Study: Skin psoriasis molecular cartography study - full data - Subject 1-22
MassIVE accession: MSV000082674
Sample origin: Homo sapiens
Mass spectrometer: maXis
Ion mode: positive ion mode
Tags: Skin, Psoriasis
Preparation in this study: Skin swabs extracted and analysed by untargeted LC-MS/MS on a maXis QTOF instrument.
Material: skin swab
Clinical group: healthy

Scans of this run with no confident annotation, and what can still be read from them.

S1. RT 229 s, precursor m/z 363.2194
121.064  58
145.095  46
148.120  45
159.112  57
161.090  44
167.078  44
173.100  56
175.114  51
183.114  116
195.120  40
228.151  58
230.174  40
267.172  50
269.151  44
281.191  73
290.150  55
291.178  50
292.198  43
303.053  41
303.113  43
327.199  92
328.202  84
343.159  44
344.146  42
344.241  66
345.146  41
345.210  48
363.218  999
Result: Best ion formula, uncertain: C21H31O5+. This scan alone may not settle the call.

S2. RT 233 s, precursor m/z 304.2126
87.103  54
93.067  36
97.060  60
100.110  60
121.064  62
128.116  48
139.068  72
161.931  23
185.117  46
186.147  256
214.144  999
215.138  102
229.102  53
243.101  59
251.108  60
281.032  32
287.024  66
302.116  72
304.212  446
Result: Formula candidates: C15H30NO5+ (36% of fragment height).

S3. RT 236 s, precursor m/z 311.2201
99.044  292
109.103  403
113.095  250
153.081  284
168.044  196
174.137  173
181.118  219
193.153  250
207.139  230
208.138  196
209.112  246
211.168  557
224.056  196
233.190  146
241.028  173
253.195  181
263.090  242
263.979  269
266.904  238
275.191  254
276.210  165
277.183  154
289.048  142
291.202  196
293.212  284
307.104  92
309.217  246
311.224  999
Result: Best ion formula, uncertain: C18H31O4+. This scan alone may not settle the call. Some main peaks are unassigned, so the spectrum may be mixed.

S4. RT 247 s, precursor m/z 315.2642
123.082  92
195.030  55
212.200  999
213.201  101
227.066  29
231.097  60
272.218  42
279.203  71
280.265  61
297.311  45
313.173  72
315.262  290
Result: Best ion formula, uncertain: C17H35N2O3+. This scan alone may not settle the call. Estimated probability 0.84.
Annotated peaks: 315.262 C17H35N2O3+ precursor; 212.200 C13H26NO+

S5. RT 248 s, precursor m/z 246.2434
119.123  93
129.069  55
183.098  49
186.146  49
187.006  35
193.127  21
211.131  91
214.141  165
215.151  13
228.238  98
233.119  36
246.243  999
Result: Best ion formula, uncertain: C14H32NO2+. This scan alone may not settle the call.

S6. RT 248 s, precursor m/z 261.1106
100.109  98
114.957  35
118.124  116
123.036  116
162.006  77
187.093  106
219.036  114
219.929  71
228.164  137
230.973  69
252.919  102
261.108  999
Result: Best ion formula, uncertain: C13H18NaO4+. This scan alone may not settle the call.

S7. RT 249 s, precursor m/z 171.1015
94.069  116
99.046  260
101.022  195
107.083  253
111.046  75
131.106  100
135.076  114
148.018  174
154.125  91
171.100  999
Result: Best ion formula, uncertain: C9H15O3+. Some main peaks are unassigned, so the spectrum may be mixed.

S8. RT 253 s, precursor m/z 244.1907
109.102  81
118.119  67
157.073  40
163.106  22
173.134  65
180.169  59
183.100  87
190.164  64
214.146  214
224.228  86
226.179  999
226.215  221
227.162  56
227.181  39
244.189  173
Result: [M+H]+ of C13H25NO3; a weak lead is N-Undecanoylglycine, CCCCCCCCCCC(=O)NCC(=O)O or something close to it. This scan alone may not settle the call. Estimated probability 0.64.
Chance of each structure for C13H25NO3 [M+H]+: N-Undecanoylglycine, CCCCCCCCCCC(=O)NCC(=O)O 0.64; none of these 0.36
Annotated peaks: 244.189 C13H26NO3+ precursor; 226.179 C13H24NO2+ loss of H2O

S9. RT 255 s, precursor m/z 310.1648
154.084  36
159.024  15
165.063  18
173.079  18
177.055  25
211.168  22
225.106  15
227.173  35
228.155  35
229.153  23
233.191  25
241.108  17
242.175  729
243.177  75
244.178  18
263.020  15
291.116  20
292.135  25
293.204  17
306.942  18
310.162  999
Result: Best ion formula, uncertain: C14H25NNaO5+. This scan alone may not settle the call. Estimated probability 0.71.
Annotated peaks: 310.162 C14H25NNaO5+ precursor; 242.175 C13H24NO3+ loss of CHNaO2; 228.155 C10H23NNaO3+ loss of C4H2O2; 154.084 C6H13NNaO2+

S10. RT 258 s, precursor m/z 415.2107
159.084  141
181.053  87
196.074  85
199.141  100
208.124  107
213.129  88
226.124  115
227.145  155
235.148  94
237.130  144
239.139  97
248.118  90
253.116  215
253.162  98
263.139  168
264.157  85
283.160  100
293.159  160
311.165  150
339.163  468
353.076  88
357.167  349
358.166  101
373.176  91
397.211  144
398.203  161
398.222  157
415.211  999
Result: Best ion formula, uncertain: C24H31O6+. Possibly formed in the source. Some main peaks are unassigned, so the spectrum may be mixed.

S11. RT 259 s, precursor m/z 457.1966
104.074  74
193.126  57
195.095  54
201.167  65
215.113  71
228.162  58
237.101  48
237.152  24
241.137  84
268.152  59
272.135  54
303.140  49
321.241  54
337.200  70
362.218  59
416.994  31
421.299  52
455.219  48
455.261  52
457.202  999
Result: Best ion formula, uncertain: C24H31FNaO6+. Another ion of the same compound would help confirm this.

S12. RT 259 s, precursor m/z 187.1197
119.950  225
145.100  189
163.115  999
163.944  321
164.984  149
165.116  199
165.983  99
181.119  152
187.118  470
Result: Best ion formula, uncertain: C10H16N2Na+. Another ion of the same compound would help confirm this. Some main peaks are unassigned, so the spectrum may be mixed.

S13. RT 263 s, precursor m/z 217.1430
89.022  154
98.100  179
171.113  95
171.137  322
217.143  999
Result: C11H21O4+; most likely C11H20O4 as [M+H]+. No structure assigned.

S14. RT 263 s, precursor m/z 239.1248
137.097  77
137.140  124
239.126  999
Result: Best ion formula, uncertain: C11H20NaO4+. Another ion of the same compound would help confirm this.

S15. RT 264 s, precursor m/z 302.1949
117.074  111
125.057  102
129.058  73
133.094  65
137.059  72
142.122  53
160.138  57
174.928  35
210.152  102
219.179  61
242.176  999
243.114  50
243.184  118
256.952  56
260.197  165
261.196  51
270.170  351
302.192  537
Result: Formula candidates: C15H28NO5+ (54% of fragment height).

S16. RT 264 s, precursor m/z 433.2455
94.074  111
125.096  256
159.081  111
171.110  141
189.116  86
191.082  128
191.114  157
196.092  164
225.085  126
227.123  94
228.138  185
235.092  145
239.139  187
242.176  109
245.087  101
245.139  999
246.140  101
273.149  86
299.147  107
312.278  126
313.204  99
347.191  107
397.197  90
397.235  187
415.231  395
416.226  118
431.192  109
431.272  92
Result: Best ion formula, uncertain: C21H37O9+. This scan alone may not settle the call.

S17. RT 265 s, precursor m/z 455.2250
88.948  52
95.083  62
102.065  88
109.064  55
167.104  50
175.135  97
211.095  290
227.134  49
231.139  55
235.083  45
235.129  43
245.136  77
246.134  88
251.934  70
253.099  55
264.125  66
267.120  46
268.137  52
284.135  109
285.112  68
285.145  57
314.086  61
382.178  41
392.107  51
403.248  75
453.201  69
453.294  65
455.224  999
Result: Best ion formula, uncertain: C21H36NaO9+. Another ion of the same compound would help confirm this.

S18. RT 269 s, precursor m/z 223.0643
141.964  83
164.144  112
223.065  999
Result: Reads as metal adduct ion. This scan alone may not settle the call. Estimated probability 0.67.

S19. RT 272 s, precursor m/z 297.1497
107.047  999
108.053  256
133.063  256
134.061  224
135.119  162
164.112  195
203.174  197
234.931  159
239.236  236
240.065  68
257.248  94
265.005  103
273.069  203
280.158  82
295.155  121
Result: Best ion formula, uncertain: C19H21O3+. Some main peaks are unassigned, so the spectrum may be mixed.
